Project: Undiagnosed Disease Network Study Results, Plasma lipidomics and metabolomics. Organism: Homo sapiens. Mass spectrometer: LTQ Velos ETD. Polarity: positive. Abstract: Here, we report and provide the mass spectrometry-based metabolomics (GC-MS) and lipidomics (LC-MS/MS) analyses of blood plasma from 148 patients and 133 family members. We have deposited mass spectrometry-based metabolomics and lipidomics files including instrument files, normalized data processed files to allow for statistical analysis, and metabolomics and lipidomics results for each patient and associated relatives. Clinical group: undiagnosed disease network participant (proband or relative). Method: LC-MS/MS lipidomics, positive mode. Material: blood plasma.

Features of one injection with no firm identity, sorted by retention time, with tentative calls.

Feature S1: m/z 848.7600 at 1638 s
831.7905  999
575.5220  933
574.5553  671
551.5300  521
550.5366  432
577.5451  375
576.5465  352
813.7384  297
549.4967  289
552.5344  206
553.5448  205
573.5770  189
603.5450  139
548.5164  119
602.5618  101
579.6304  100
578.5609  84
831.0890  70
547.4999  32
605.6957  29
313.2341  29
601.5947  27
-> Tentative composition C53H100NO6+. The selected precursor is its M+2 isotope peak.

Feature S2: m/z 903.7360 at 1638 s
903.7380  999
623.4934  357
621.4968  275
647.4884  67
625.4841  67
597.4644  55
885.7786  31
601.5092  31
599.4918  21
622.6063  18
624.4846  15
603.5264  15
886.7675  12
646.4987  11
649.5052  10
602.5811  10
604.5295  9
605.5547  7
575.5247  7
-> Composition C57H100NaO6+; not identified further. A better scan would help confirm this.

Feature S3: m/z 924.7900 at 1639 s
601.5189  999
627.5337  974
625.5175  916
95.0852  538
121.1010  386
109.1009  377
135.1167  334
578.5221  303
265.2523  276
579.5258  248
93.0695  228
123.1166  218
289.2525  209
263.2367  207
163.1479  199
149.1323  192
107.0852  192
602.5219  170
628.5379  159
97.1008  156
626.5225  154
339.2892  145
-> Tentative composition C59H104NO6+.

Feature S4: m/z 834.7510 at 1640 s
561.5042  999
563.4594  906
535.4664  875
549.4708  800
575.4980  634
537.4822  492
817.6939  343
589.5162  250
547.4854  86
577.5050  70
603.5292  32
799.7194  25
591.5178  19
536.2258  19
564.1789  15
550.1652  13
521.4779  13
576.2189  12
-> Composition C52H100NO6+; not identified further.

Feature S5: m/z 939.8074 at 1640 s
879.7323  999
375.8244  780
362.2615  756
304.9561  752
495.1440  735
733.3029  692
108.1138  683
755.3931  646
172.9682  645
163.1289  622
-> Tentative composition C59H107N2O6+. Another ion of the same compound would help confirm this.

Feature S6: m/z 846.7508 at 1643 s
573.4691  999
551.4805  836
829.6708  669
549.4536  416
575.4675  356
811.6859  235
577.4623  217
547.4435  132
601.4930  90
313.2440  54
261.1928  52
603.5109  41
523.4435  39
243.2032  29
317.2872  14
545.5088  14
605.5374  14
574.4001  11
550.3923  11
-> Composition C53H100NO6+; not identified further. Much of the strong signal is not assigned to this ion.

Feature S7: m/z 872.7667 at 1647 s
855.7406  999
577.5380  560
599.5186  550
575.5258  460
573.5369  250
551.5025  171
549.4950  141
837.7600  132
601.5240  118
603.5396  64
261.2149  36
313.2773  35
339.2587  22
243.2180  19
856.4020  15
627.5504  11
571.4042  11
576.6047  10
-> Tentative composition C55H102NO6+.

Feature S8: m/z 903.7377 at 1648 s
647.5796  999
599.5704  626 C39H76NaO2+
621.5574  591
623.5854  278
597.5883  202
625.5862  176 C41H78NaO2+
648.5677  108 C41H76O5+•
619.5433  73
600.5320  72
577.5742  68
622.5508  56
649.5838  52
573.5551  46 C37H74NaO2+
885.9423  43
624.6029  32
327.2603  31
598.7435  29
571.5292  25
626.5720  22
601.5612  21
-> Tentative composition C57H100NaO6+. Likely class: Glycerolipids. A better scan would help confirm this. Estimated probability 0.75.

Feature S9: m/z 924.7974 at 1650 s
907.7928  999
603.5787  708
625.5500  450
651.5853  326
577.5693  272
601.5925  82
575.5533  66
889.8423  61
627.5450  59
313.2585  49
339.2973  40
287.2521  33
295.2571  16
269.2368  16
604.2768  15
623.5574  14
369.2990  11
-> Composition C59H106NO6+; not identified further. A better scan would help confirm this.

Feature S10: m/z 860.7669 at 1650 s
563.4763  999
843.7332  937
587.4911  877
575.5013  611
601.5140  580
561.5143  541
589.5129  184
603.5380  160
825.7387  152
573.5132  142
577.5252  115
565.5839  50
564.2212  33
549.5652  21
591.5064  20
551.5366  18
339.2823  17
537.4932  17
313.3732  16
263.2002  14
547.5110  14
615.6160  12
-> Composition C54H102NO6+; not identified further.

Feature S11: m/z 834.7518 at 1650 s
537.5161  999
561.5229  933 C37H69O3+
575.5359  630 C38H71O3+
577.5410  590
563.5347  348
549.5243  287 C36H69O3+
535.5104  285
592.5573  168
817.7979  154
589.5352  105
551.5514  100
547.5303  78
545.5457  47
816.9280  28
799.8665  26
591.5976  24
565.6370  24
570.6556  23
263.2457  20
313.3774  20
523.5751  19
578.5765  16
-> Tentative composition C52H100NO6+. Likely class: Glycerolipids. Estimated probability 0.78.

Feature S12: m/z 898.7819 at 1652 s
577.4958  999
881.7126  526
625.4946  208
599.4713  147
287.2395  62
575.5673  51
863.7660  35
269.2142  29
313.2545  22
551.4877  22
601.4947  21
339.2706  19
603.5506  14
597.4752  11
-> Tentative composition C57H104NO6+. Much of the strong signal is not assigned to this ion.

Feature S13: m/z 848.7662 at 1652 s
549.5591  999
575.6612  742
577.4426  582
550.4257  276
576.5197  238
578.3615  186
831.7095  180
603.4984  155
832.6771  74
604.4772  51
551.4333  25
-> Tentative composition C53H102NO6+.

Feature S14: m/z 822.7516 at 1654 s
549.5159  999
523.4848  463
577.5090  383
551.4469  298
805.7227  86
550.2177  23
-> Tentative composition C51H100NO6+. A better scan would help confirm this.

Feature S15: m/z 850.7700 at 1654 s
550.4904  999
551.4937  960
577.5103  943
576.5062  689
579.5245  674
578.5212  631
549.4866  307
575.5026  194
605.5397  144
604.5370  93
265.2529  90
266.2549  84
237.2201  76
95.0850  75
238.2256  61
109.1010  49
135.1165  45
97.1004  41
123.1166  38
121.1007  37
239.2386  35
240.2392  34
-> Tentative composition C53H102NO6+. The selected precursor is its M+2 isotope peak.

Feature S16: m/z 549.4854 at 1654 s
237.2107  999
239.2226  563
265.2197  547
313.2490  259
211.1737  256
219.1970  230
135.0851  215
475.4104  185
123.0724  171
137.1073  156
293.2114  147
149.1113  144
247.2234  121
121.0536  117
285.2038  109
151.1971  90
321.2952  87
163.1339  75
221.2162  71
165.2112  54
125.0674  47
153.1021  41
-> Composition C35H65O4+; not identified further. A better scan would help confirm this.

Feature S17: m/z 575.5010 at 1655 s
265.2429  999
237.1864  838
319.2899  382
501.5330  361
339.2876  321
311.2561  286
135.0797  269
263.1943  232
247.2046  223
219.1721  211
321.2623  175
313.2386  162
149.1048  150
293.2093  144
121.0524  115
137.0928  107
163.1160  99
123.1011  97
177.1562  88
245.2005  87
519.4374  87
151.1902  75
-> Tentative composition C37H67O4+. A better scan would help confirm this.

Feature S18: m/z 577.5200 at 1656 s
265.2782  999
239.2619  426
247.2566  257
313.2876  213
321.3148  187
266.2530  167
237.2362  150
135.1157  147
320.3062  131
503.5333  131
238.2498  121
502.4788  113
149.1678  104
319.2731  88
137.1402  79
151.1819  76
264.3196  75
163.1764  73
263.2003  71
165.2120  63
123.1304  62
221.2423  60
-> Composition C37H69O4+; not identified further. A better scan would help confirm this.

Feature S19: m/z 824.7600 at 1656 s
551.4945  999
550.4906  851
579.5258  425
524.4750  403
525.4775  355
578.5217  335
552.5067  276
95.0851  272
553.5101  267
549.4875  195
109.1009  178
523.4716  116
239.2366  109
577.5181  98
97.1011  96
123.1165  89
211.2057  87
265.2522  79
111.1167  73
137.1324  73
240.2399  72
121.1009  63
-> Tentative composition C51H100NO6+. The selected precursor is its M+2 isotope peak.

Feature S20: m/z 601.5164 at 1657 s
601.5186  999 C39H69O4+ (precursor)
95.0851  320 C7H11+
109.1009  236 C8H13+
121.1010  194 C9H13+
135.1167  175 C10H15+
263.2368  164 C18H31O+
123.1166  147 C9H15+
265.2522  131 C18H33O+
149.1322  108 C11H17+
97.1008  101 C7H13+
93.0694  79 C7H9+
137.1323  78 C10H17+
107.0853  75 C8H11+
247.2417  70 C18H31+
163.1479  68 C12H19+
545.4933  62 C36H65O3+ (C3H4O lost)
245.2261  60 C18H29+
111.1165  54 C8H15+
133.1010  52 C10H13+
161.1322  51 C12H17+
147.1167  50 C11H15+
175.1479  49 C13H19+
-> Tentative composition C39H69O4+. Estimated probability 0.85.

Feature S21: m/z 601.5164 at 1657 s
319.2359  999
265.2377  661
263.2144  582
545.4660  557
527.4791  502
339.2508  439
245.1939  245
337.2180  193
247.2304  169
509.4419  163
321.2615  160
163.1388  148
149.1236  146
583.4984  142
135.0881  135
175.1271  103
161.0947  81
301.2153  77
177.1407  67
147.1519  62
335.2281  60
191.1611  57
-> Tentative composition C39H69O4+. A better scan would help confirm this. Much of the strong signal is not assigned to this ion.

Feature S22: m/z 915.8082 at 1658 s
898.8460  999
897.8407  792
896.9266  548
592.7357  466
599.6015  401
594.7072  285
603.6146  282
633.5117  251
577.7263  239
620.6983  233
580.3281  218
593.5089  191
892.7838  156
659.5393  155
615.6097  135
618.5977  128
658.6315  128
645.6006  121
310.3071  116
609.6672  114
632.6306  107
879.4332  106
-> Tentative composition C57H107N2O6+. Another ion of the same compound would help confirm this.
